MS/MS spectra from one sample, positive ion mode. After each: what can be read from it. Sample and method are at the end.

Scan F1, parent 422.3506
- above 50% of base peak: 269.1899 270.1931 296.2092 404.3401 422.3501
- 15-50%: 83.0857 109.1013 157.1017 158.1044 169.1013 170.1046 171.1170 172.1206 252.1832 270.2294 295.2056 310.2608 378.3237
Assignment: Best ion formula, uncertain: C30H45O+. The selected precursor is its M+1 isotope peak. tR 1133 s.

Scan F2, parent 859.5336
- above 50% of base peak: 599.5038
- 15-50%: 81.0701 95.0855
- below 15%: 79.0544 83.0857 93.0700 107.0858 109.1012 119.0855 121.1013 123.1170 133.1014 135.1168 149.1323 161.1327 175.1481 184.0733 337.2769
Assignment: C45H80O13P+; most likely C45H79O13P as [M+H]+. No structure assigned. tR 1113 s.
Fragment ions: 599.5038 C39H67O4+; 135.1168 C10H15+; 133.1014 C10H13+; 123.1170 C9H15+; 121.1013 C9H13+; 109.1012 C8H13+; 107.0858 C8H11+; 95.0855 C7H11+; 93.0700 C7H9+; 83.0857 C6H11+; 81.0701 C6H9+; 79.0544 C6H7+

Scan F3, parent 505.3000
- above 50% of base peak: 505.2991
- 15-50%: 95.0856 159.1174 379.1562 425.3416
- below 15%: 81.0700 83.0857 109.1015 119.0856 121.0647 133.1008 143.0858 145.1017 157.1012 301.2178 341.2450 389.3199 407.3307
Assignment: Losses from the precursor: SO3 to 425.3416. Fragments with one fitting formula: 159.1174 C12H15+, 157.1012 C12H13+, 145.1017 C11H13+, 143.0858 C11H11+, 133.1008 C10H13+, 119.0856 C9H11+, 109.1015 C8H13+, 95.0856 C7H11+, 83.0857 C6H11+, 81.0700 C6H9+. Tentative formulas, best first: C29H45O5S+ 0.10. tR 1057 s.

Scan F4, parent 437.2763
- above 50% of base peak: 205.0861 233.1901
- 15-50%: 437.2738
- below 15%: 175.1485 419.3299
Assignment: Tentative formulas, best first: C22H37N4O5+ 0.20. tR 1038 s.

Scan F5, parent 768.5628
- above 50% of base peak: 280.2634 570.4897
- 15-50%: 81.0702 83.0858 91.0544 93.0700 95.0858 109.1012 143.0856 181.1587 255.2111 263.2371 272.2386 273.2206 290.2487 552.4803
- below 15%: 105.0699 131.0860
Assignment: Fragments with one fitting formula: 143.0856 C11H11+, 131.0860 C10H11+, 109.1012 C8H13+, 105.0699 C8H9+, 95.0858 C7H11+, 93.0700 C7H9+, 91.0544 C7H7+, 83.0858 C6H11+, 81.0702 C6H9+. tR 1166 s.

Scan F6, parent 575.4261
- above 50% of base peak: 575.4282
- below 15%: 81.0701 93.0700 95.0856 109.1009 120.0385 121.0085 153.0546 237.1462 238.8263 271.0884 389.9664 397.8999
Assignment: Fragments with one fitting formula: 109.1009 C8H13+, 95.0856 C7H11+, 93.0700 C7H9+, 81.0701 C6H9+. tR 1214 s.

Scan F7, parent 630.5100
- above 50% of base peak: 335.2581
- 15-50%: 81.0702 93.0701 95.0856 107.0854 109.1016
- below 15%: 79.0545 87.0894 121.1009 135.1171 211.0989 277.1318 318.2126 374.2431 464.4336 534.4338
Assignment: Tentative formulas, best first: C39H68NO5+ 0.80. Top candidate: [M+NH4]+ of C39H64O5. Under C39H68NO5+: peaks explained: 534.4338 C36H56NO2+, 335.2581 C21H35O3+, 135.1171 C10H15+, 121.1009 C9H13+, 109.1016 C8H13+, 107.0854 C8H11+, 95.0856 C7H11+, 93.0701 C7H9+, 81.0702 C6H9+, 79.0545 C6H7+. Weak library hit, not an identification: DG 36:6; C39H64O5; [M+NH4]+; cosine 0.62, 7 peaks. tR 1265 s.

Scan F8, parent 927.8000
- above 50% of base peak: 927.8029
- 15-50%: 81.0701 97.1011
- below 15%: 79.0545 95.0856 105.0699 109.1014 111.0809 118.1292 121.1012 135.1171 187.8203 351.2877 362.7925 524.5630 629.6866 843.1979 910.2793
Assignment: Fragments with one fitting formula: 135.1171 C10H15+, 121.1012 C9H13+, 111.0809 C7H11O+, 109.1014 C8H13+, 105.0699 C8H9+, 97.1011 C7H13+, 95.0856 C7H11+, 81.0701 C6H9+, 79.0545 C6H7+. tR 1265 s.

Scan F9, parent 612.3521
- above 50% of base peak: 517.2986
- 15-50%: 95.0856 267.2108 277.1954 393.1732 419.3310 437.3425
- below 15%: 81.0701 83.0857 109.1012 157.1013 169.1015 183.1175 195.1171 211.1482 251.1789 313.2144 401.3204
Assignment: Fragments with one fitting formula: 169.1015 C13H13+, 157.1013 C12H13+, 109.1012 C8H13+, 95.0856 C7H11+, 83.0857 C6H11+, 81.0701 C6H9+. Tentative formulas, best first: C28H55NO11P+ 0.49. tR 1057 s.

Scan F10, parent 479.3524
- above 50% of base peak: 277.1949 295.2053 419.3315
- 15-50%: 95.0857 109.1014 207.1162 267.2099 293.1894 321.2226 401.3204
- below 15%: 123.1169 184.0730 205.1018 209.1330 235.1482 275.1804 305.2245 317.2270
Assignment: Best ion formula, uncertain: C32H47O3+. tR 1173 s.
Fragment ions: 419.3315 C30H43O+ loss of C2H4O2; 401.3204 C30H41+ loss of C2H6O3; 321.2226 C23H29O+ loss of C9H18O2; 317.2270 C24H29+ loss of C8H18O3; 295.2053 C21H27O+ loss of C11H20O2; 293.1894 C21H25O+ loss of C11H22O2; 277.1949 C21H25+; 275.1804 C21H23+; 267.2099 C20H27+; 235.1482 C18H19+; 209.1330 C16H17+; 207.1162 C16H15+; 205.1018 C16H13+; 123.1169 C9H15+; 109.1014 C8H13+; 95.0857 C7H11+

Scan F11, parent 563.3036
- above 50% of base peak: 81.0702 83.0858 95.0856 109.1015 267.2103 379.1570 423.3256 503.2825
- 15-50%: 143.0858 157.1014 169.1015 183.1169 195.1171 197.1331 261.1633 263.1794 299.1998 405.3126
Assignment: Losses from the precursor: C2H4O2 to 503.2825. Fragments with one fitting formula: 169.1015 C13H13+, 157.1014 C12H13+, 143.0858 C11H11+, 109.1015 C8H13+, 95.0856 C7H11+, 83.0858 C6H11+, 81.0702 C6H9+. Tentative formulas, best first: C31H47O7S+ 0.16. tR 1040 s.

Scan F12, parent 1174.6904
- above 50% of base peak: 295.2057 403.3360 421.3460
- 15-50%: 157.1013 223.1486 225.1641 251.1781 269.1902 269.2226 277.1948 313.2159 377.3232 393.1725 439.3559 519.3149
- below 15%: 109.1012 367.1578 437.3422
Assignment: Fragments with one fitting formula: 157.1013 C12H13+, 109.1012 C8H13+. tR 1155 s.

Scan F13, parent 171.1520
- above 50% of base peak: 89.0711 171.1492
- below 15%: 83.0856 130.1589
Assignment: C9H19N2O+; most likely C9H18N2O as [M+H]+. No structure assigned. tR 1208 s.
Fragment ions: 171.1492 C9H19N2O+ (precursor); 89.0711 C3H9N2O+ loss of C6H10; 83.0856 C6H11+ loss of C3H8N2O

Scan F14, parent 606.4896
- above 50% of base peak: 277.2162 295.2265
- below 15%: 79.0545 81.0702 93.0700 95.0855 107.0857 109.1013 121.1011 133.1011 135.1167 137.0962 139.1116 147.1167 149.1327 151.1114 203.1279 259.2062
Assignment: Tentative formulas, best first: C40H64NO3+ 0.84. Under C40H64NO3+: fragment formulas: 295.2265 C18H31O3+, 277.2162 C18H29O2+, 259.2062 C18H27O+, 151.1114 C10H15O+, 149.1327 C11H17+, 147.1167 C11H15+, 139.1116 C9H15O+, 137.0962 C9H13O+, 135.1167 C10H15+, 133.1011 C10H13+, 121.1011 C9H13+, 109.1013 C8H13+, 107.0857 C8H11+, 95.0855 C7H11+, 93.0700 C7H9+, 81.0702 C6H9+, 79.0545 C6H7+. tR 1250 s.

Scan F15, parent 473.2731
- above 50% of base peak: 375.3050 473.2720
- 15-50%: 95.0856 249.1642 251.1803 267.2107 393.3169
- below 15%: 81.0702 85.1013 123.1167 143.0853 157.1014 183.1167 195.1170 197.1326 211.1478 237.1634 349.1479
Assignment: Losses from the precursor: SO3 to 393.3169. Tentative formulas, best first: C28H41O4S+ 0.71. Top candidate: [M+H]+ of C28H40O4S. Under C28H41O4S+: peaks explained: 393.3169 C28H41O+, 375.3050 C28H39+, 349.1479 C19H25O4S+, 267.2107 C20H27+, 251.1803 C19H23+, 249.1642 C19H21+, 237.1634 C18H21+, 211.1478 C16H19+, 197.1326 C15H17+, 195.1170 C15H15+, 183.1167 C14H15+, 157.1014 C12H13+, 143.0853 C11H11+, 123.1167 C9H15+, 95.0856 C7H11+, 85.1013 C6H13+, 81.0702 C6H9+. tR 1038 s.

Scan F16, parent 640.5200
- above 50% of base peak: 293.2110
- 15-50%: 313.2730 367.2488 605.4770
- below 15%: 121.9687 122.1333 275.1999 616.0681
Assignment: C37H70NO7+; most likely C37H66O7 as [M+NH4]+. No structure assigned. tR 1247 s.
Fragment ions: 605.4770 C37H65O6+ loss of H2O + NH3; 367.2488 C21H35O5+; 313.2730 C19H37O3+; 293.2110 C18H29O3+; 275.1999 C18H27O2+

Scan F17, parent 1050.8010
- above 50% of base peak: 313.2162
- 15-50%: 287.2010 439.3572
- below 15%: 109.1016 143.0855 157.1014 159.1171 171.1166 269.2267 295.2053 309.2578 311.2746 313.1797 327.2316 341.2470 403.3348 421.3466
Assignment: Fragments with one fitting formula: 157.1014 C12H13+, 143.0855 C11H11+. tR 1167 s.

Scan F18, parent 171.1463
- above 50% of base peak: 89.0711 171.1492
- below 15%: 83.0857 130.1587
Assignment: No confident match or formula. tR 1214 s.

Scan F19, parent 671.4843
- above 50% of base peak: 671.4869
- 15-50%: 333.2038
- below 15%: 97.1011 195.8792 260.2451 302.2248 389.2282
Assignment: Best ion formula, uncertain: C39H68NaO7+. tR 1246 s.
Fragment ions: 671.4869 C39H68NaO7+ (precursor); 389.2282 C21H34NaO5+; 333.2038 C18H30NaO4+; 302.2248 C20H30O2+•; 97.1011 C7H13+

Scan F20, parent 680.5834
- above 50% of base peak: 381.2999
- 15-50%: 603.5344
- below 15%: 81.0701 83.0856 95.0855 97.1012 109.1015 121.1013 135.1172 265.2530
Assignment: C41H78NO6+; most likely C41H74O6 as [M+NH4]+. No structure assigned. Class: Glycerolipids. tR 1255 s.
Fragment ions: 603.5344 C39H71O4+ loss of C2H7NO2; 381.2999 C23H41O4+; 265.2530 C18H33O+; 135.1172 C10H15+; 121.1013 C9H13+; 109.1015 C8H13+; 97.1012 C7H13+; 95.0855 C7H11+; 83.0856 C6H11+; 81.0701 C6H9+

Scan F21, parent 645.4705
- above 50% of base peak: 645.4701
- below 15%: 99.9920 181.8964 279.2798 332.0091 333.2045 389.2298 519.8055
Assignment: Best ion formula, uncertain: C37H66NaO7+. tR 1244 s.
Fragment ions: 645.4701 C37H66NaO7+ (precursor); 389.2298 C21H34NaO5+; 333.2045 C18H30NaO4+

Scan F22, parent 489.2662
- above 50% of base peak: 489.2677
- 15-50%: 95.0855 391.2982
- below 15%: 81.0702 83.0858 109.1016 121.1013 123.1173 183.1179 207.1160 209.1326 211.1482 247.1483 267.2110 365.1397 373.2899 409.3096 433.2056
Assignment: Losses from the precursor: SO3 to 409.3096. Fragments with one fitting formula: 123.1173 C9H15+, 121.1013 C9H13+, 109.1016 C8H13+, 95.0855 C7H11+, 83.0858 C6H11+, 81.0702 C6H9+. Tentative formulas, best first: C28H41O5S+ 0.15. tR 1034 s.

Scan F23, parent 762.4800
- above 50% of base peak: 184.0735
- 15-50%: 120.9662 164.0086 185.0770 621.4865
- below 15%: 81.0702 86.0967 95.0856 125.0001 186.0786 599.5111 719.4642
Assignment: Fragments with one fitting formula: 95.0856 C7H11+, 86.0967 C5H12N+, 81.0702 C6H9+. tR 1151 s.

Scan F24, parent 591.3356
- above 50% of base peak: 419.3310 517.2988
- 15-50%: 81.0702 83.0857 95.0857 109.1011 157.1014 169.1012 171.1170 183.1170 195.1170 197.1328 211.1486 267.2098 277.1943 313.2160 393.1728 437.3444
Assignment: Fragments with one fitting formula: 171.1170 C13H15+, 169.1012 C13H13+, 157.1014 C12H13+, 109.1011 C8H13+, 95.0857 C7H11+, 83.0857 C6H11+, 81.0702 C6H9+. Tentative formulas, best first: C33H51O7S+ 0.12. tR 1115 s.

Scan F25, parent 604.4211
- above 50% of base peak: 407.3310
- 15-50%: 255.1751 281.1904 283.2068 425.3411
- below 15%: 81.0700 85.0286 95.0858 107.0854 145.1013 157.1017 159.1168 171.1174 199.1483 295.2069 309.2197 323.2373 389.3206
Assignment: Best ion formula, uncertain: C35H58NO7+. tR 1096 s.
Fragment ions: 425.3411 C29H45O2+ loss of C6H13NO5; 407.3310 C29H43O+ loss of C6H15NO6; 323.2373 C23H31O+; 295.2069 C21H27O+; 283.2068 C20H27O+; 281.1904 C20H25O+; 255.1751 C18H23O+; 199.1483 C15H19+; 171.1174 C13H15+; 159.1168 C12H15+; 157.1017 C12H13+; 145.1013 C11H13+; 107.0854 C8H11+; 95.0858 C7H11+; 85.0286 C4H5O2+; 81.0700 C6H9+

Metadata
Organism or sample type: Fusarium culmorum
Mass spectrometer: Q-Exactive
Study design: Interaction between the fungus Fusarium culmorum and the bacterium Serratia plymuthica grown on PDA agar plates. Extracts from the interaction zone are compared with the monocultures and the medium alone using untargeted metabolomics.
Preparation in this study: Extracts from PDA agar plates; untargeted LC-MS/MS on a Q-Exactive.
Medium: PDA agar
Treatment: monoculture
Title: Fusarium - Serratia Interaction
MassIVE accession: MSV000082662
